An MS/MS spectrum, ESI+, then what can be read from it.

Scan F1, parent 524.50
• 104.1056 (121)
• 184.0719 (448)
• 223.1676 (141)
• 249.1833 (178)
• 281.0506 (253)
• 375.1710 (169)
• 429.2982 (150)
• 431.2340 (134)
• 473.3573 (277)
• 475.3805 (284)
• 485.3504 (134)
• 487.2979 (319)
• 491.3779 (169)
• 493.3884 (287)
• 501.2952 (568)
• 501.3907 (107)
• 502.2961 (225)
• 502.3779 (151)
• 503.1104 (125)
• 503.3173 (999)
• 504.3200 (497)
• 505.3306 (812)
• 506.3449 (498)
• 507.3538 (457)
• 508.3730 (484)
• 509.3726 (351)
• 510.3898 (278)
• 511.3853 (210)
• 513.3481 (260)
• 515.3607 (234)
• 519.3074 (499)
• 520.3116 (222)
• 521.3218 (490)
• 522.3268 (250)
Likely siloxane background ion. A better scan would help confirm this. (p = 0.93). RT = 20.1 min

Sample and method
Source: Homo sapiens
Acquired on: TripleTOF 5600+
Method: SWATH positive mode
Clinical group: NASH without carcinoma
Material: serum
Title: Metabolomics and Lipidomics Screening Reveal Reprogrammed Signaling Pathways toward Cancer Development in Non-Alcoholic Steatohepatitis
Tags: NASH, HCC, Cancer, Metabolomics
